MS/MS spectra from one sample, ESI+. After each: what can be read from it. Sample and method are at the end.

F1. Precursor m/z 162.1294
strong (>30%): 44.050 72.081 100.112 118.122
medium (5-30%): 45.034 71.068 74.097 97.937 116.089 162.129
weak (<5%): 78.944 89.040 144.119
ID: Small ions: 72.081 C4H10N+, 44.050 C2H6N+.

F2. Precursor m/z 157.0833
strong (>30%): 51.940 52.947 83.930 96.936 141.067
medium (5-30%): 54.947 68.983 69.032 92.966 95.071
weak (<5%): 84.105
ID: Reads as inorganic or metal-containing ion. Estimated probability 0.80.

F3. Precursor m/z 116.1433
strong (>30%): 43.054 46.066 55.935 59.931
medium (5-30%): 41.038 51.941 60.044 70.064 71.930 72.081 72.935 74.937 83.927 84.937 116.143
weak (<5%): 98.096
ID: Ion C7H18N+, likely [M+H]+ of C7H17N; structure open. Much of the strong signal is not assigned to this ion.

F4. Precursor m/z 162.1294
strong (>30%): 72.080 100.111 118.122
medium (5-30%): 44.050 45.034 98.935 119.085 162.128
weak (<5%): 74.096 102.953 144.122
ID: Small ions: 119.085 C9H11+, 100.111 C6H14N+, 72.080 C4H10N+, 44.050 C2H6N+.

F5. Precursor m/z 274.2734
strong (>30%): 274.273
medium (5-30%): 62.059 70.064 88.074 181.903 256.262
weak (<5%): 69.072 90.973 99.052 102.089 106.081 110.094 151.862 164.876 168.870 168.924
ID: Ion formula C16H36NO2+; adduct and structure open.

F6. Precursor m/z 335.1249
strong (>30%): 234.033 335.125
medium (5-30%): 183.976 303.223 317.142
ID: Best ion formula, uncertain: C19H20NaO4+. This scan alone may not settle the call.

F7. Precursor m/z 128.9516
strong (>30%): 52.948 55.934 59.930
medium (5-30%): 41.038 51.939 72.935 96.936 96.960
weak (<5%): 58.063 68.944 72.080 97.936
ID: Reads as inorganic or metal-containing ion. Estimated probability 0.80.

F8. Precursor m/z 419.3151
strong (>30%): 71.086 [C5H11+] 149.022
medium (5-30%): 43.054 [C3H7+] 57.070 [C4H9+] 64.977 85.101 [C6H13+] 90.977 121.030 282.854 354.819
weak (<5%): 186.783 236.881 368.805
ID: Best ion formula, uncertain: C26H43O4+. This spectrum alone may not be enough to confirm it. Estimated probability 0.71.

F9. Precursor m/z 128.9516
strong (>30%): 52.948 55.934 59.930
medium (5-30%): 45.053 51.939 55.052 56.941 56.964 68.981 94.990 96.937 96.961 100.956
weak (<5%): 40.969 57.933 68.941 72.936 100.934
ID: Reads as inorganic or metal-containing ion. Estimated probability 0.80.

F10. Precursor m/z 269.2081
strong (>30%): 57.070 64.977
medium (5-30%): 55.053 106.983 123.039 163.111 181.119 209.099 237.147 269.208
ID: Small ions: 57.070 C4H9+, 55.053 C4H7+.

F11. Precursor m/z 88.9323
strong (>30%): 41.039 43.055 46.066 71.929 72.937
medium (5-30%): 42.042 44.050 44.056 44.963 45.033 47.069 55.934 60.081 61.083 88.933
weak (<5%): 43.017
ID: Reads as iron adduct ion (FeHO2+). Estimated probability 0.97.

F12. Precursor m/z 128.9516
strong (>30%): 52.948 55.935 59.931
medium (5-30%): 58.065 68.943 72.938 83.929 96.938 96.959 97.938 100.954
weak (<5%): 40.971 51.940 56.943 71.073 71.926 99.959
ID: Reads as inorganic or metal-containing ion. Estimated probability 0.80.

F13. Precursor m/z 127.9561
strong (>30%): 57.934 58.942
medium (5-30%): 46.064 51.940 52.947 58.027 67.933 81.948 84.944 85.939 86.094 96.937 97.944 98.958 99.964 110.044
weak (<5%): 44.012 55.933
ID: Reads as inorganic or metal-containing ion. Estimated probability 0.80.

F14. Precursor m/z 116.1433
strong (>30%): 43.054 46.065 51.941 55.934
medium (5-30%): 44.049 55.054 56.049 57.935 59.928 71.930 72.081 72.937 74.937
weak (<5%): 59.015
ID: Ion C7H18N+, likely [M+H]+ of C7H17N; structure open. Much of the strong signal is not assigned to this ion.

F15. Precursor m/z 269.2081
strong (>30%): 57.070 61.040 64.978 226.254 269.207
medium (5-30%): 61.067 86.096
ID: Small ions: 57.070 C4H9+.

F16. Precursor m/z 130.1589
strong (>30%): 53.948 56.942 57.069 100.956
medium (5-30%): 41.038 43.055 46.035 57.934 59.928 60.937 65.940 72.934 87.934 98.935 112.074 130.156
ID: Ion formula C8H20N+; adduct and structure open. Much of the strong signal is not assigned to this ion.

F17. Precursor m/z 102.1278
strong (>30%): 46.065 [C2H8N+] 58.065 [C3H8N+] 74.096 [C4H12N+] 102.127 [C6H16N+ precursor]
medium (5-30%): 41.038 [C3H5+] 44.050 [C2H6N+] 46.028 72.081 [C4H10N+]
weak (<5%): 57.068 74.058
ID: Likely Triethylamine, CCN(CC)CC (C6H15N, [M+H]+). Class: Organonitrogen compounds. Estimated probability 0.80.
Possible structures for C6H15N [M+H]+ (probability): Triethylamine, CCN(CC)CC 80% | not listed 20%

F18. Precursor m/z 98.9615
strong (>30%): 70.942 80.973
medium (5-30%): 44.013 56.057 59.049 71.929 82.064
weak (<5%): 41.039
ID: Reads as inorganic or metal-containing ion. Estimated probability 0.80.

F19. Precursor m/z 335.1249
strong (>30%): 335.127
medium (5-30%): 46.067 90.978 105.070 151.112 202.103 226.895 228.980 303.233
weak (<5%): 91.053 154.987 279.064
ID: Small ions: 151.112 C10H15O+, 105.070 C8H9+, 91.053 C7H7+.

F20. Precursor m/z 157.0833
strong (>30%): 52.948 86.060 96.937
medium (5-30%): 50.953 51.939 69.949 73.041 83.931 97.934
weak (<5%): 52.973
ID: Reads as inorganic or metal-containing ion. Estimated probability 0.80.

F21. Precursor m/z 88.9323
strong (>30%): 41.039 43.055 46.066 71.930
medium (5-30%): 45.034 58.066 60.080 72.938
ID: Reads as iron adduct ion (FeHO2+). Estimated probability 0.97.

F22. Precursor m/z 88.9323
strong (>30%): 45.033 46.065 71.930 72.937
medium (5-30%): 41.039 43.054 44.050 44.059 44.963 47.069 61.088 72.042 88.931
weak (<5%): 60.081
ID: Reads as iron adduct ion (FeHO2+). Estimated probability 0.97.

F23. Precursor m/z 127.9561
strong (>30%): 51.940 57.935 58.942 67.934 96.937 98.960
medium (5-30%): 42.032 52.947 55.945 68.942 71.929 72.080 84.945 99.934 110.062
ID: Reads as inorganic or metal-containing ion. Estimated probability 0.80.

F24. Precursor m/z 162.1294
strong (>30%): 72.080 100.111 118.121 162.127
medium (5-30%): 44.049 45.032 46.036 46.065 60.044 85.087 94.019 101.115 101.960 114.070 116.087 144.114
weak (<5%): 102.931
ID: Small ions: 100.111 C6H14N+, 72.080 C4H10N+, 46.065 C2H8N+, 44.049 C2H6N+.

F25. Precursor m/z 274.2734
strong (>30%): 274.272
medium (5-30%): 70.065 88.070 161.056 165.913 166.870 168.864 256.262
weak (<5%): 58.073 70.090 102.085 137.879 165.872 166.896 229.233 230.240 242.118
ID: Best ion formula, uncertain: C16H36NO2+.

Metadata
Species: Homo sapiens
MS platform: 6545 Q-TOF LC/MS
Study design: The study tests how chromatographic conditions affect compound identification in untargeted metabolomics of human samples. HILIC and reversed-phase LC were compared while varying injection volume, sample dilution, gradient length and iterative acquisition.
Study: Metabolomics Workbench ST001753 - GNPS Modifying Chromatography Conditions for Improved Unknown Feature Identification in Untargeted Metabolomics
